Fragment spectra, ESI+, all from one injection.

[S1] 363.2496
95.085:139[C7H11+] 109.101:308[C8H13+] 111.116:165[C8H15+] 123.116:315[C9H15+] 137.095:189[C9H13O+] 137.132:164[C10H17+] 149.023:999[C8H5O3+] 251.197:338 305.282:147 345.313:364
Call: C22H35O4+; most likely C22H34O4 as [M+H]+. No structure assigned. tR 24.9 min.

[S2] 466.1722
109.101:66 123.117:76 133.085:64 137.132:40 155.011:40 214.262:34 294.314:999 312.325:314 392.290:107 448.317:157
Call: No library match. No formula scored well. Small ions: 133.085 C6H13O3+, 123.117 C9H15+, 109.101 C8H13+. tR 24.9 min.

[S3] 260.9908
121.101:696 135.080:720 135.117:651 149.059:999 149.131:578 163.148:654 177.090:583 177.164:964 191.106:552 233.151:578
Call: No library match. No formula scored well. tR 24.9 min.

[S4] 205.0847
107.085:187[C8H11+ loss of C4H2O3] 121.101:209[C9H13+ loss of C3O3] 135.080:999[C9H11O+ loss of C3H2O2] 135.116:325 149.058:173[C9H9O2+ loss of C3H4O] 149.131:269 163.111:209 177.126:284 180.929:160 205.088:303
Call: Ion formula probably C12H13O3+. tR 25.0 min.

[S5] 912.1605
93.069:41[C7H9+] 97.064:29 107.085:45[C8H11+] 135.116:212[C10H15+] 153.127:84[C10H17O+] 171.137:75[C10H19O2+] 227.199:95[C14H27O2+] 276.042:34 283.018:111 340.003:999
Call: [M+H]+ of C27H44N7O20P3S; best candidate, uncertain: 3-Hydroxy-3-methylglutaryl-CoA, CC(O)(CC(=O)O)CC(=O)SCCNC(=O)CCNC(=O)C(O)C(C)(C)COP(=O)(O)OP(=O)(O)OCC1OC(n2cnc3c(N)ncnc32)C(O)C1OP(=O)(O)O. This scan alone may not settle the call. tR 25.0 min.
Ranked candidates for C27H44N7O20P3S [M+H]+: 57% 3-Hydroxy-3-methylglutaryl-CoA, CC(O)(CC(=O)O)CC(=O)SCCNC(=O)CCNC(=O)C(O)C(C)(C)COP(=O)(O)OP(=O)(O)OCC1OC(n2cnc3c(N)ncnc32)C(O)C1OP(=O)(O)O; 3% 3-Hydroxyadipyl-CoA, CC(C)(COP(=O)(O)OP(=O)(O)OCC1OC(n2cnc3c(N)ncnc32)C(O)C1OP(=O)(O)O)C(O)C(=O)NCCC(=O)NCCSC(=O)CC(O)CCC(=O)O; 40% something else

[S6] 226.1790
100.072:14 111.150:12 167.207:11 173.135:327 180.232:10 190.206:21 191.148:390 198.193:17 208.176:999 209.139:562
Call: Ion formula C13H24NO2+; adduct and structure open. This scan alone may not settle the call. Much of the strong signal is not assigned to this ion. tR 25.2 min.

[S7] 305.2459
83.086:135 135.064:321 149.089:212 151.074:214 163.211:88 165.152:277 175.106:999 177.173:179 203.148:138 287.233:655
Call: Ion formula probably C20H33O2+. Much of the strong signal is not assigned to this ion. tR 25.2 min.

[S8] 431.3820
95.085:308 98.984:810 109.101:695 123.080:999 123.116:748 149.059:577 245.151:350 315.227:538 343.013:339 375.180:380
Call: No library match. No formula scored well. Small ions: 123.116 C9H15+, 123.080 C8H11O+, 109.101 C8H13+, 95.085 C7H11+. tR 25.2 min.

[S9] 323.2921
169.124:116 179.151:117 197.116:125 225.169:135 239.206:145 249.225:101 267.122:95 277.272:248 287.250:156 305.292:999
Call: Ion formula C21H39O2+; adduct and structure open. This scan alone may not settle the call. Much of the strong signal is not assigned to this ion. tR 25.3 min.

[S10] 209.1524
95.085:139[C7H11+ loss of C6H10O2] 100.111:157 107.085:77[C8H11+ loss of C5H10O2] 139.123:72 149.132:99[C11H17+ loss of C2H4O2] 163.147:75[C12H19+ loss of CH2O2] 173.132:163[C13H17+ loss of 2 H2O] 182.190:105 191.142:139[C13H19O+ loss of H2O] 209.152:999[C13H21O2+ precursor]
Call: C13H21O2+; most likely C13H20O2 as [M+H]+. No structure assigned. tR 25.4 min.

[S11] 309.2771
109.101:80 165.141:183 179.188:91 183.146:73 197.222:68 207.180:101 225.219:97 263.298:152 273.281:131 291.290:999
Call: Ion formula probably C20H37O2+. Much of the strong signal is not assigned to this ion. tR 25.4 min.

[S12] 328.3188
95.085:62[C7H11+] 97.101:38[C7H13+] 109.101:42[C8H13+] 111.116:25[C8H15+] 267.267:137[C18H35O+ loss of C2H7NO] 268.299:51[C18H38N+ loss of C2H4O2] 282.314:69[C19H40N+ loss of CH2O2] 310.309:304[C20H40NO+ loss of H2O] 311.293:492[C20H39O2+ loss of NH3] 328.320:999[C20H42NO2+ precursor]
Call: Tentatively NAE 18:0, CCCCCCCCCCCCCCCCCC(=O)NCCO or a related isomer (C20H41NO2, [M+H]+). Likely class: Organonitrogen compounds. tR 25.6 min.
Ranked candidates for C20H41NO2 [M+H]+: 69% NAE 18:0, CCCCCCCCCCCCCCCCCC(=O)NCCO; 31% something else

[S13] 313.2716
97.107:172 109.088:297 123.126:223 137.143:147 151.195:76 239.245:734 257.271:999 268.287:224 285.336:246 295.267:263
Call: Ion formula C19H37O3+; adduct and structure open. This scan alone may not settle the call. tR 25.6 min.

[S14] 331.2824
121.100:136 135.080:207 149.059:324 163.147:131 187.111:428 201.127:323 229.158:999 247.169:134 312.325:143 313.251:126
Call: C19H39O4+; most likely C19H38O4 as [M+H]+. No structure assigned. tR 25.8 min.

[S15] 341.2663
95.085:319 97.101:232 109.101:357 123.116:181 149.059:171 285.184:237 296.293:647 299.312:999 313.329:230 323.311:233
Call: Ion formula C20H37O4+; adduct and structure open. Another ion of the same compound would help confirm this. tR 26.0 min.

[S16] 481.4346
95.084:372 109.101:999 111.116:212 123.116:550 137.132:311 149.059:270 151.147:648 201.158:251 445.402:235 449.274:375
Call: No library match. Tentative formulas, best first: C29H57N2O3+ (61% of fragment height). If right, neutral C29H56N2O3, [M+H]+. Assuming C29H57N2O3+: peaks explained: 151.147 C11H19+, 149.059 C9H9O2+, 137.132 C10H17+, 123.116 C9H15+, 111.116 C8H15+, 109.101 C8H13+, 95.084 C7H11+. tR 26.2 min.

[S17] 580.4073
291.193:118 356.231:34 375.250:68 376.258:190[C21H34N3O3+] 412.294:174[C25H38N3O2+ loss of C10H16O2] 440.288:394[C26H38N3O3+ loss of C9H16O] 496.351:999[C30H46N3O3+ loss of C5H8O] 524.346:157[C31H46N3O4+ loss of C4H8] 562.398:46[C35H52N3O3+ loss of H2O] 580.408:130[C35H54N3O4+ precursor]
Call: Ion formula probably C35H54N3O4+. tR 26.2 min.

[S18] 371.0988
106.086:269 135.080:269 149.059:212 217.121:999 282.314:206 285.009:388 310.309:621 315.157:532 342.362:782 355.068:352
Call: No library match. No formula scored well. Small ions: 135.080 C9H11O+, 106.086 C4H12NO2+. tR 26.3 min.

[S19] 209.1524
95.085:136[C7H11+ loss of C6H10O2] 100.111:92 107.085:63[C8H11+ loss of C5H10O2] 149.023:54 149.132:81[C11H17+ loss of C2H4O2] 163.148:58[C12H19+ loss of CH2O2] 173.132:149[C13H17+ loss of 2 H2O] 182.189:68 191.142:138[C13H19O+ loss of H2O] 209.153:999[C13H21O2+ precursor]
Call: C13H21O2+; most likely C13H20O2 as [M+H]+. No structure assigned. tR 26.4 min.

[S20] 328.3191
95.085:93[C7H11+] 97.100:52[C7H13+] 109.101:67[C8H13+] 123.116:56[C9H15+] 137.132:29 267.267:85[C18H35O+ loss of C2H7NO] 268.298:26 310.309:380[C20H40NO+ loss of H2O] 311.293:852[C20H39O2+ loss of NH3] 328.320:999[C20H42NO2+ precursor]
Call: Likely NAE 18:0, CCCCCCCCCCCCCCCCCC(=O)NCCO or a close isomer (C20H41NO2, [M+H]+). Likely class: Organonitrogen compounds. tR 26.6 min.
Ranked candidates for C20H41NO2 [M+H]+: 70% NAE 18:0, CCCCCCCCCCCCCCCCCC(=O)NCCO; 30% something else

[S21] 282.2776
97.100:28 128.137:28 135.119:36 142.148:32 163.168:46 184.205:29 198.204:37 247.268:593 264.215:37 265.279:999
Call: Ion formula C18H36NO+; adduct and structure open. This scan alone may not settle the call. Much of the strong signal is not assigned to this ion. tR 26.6 min.

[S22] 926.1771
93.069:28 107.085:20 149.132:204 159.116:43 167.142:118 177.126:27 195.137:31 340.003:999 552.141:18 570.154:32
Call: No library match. No formula scored well. Small ions: 167.142 C11H19O+, 149.132 C11H17+. tR 26.6 min.

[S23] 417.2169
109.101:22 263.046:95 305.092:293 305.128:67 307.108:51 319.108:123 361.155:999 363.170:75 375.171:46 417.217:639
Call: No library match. Tentative formulas, best first: C24H34O4P+ (97% of fragment height). If right, neutral C24H33O4P, [M+H]+. Assuming C24H34O4P+: fragments: 375.171 C21H28O4P+, 363.170 C20H28O4P+, 361.155 C20H26O4P+, 319.108 C17H20O4P+, 307.108 C16H20O4P+, 305.128 C17H22O3P+, 305.092 C16H18O4P+, 263.046 C13H12O4P+. Precursor loses C4H8 to 361.155. tR 26.8 min.

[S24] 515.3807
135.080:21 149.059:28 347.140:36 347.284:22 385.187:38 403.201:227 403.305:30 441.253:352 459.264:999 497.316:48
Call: Ion formula probably C31H51N2O4+. This scan alone may not settle the call. Much of the strong signal is not assigned to this ion. tR 26.8 min.

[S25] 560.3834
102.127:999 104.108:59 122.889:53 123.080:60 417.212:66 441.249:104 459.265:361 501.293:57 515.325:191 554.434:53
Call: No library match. No formula scored well. Precursor loses C2H7N to 515.325. Small ions: 123.080 C8H11O+, 102.127 C6H16N+. tR 26.9 min.

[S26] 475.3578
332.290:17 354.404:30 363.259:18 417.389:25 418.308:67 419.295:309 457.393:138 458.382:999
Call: Ion formula probably C29H48NO4+. What was isolated is the M+1 isotope of that ion. tR 26.9 min.

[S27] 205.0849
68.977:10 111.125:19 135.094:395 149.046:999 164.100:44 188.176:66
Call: Ion formula probably C12H13O3+. This scan alone may not settle the call. Much of the strong signal is not assigned to this ion. tR 27.0 min.

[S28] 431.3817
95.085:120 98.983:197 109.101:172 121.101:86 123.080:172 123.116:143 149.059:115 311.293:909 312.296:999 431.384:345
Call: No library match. No formula scored well. Small ions: 123.116 C9H15+, 123.080 C8H11O+, 121.101 C9H13+, 109.101 C8H13+, 95.085 C7H11+. tR 27.0 min.

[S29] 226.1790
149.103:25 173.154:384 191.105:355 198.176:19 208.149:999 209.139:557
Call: Ion formula probably C13H24NO2+. This scan alone may not settle the call. Much of the strong signal is not assigned to this ion. tR 27.1 min.

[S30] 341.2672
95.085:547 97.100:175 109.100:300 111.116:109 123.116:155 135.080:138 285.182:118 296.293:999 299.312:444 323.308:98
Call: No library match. No formula scored well. Small ions: 135.080 C9H11O+, 123.116 C9H15+, 111.116 C8H15+, 109.100 C8H13+, 97.100 C7H13+, 95.085 C7H11+. tR 27.1 min.

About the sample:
Species: Homo sapiens
Mass spectrometer: LTQ Orbitrap Velos
Study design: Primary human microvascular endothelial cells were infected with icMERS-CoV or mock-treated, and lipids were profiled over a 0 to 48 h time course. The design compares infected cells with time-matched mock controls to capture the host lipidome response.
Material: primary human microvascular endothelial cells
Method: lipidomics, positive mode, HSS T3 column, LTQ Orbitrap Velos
Treatment: icMERS-CoV infection
Time: 48 h
Extract: MPLEx chloroform phase (lipids)
Project: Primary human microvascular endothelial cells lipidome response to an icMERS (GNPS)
Keywords: omics, lipidomics, MERS-CoV
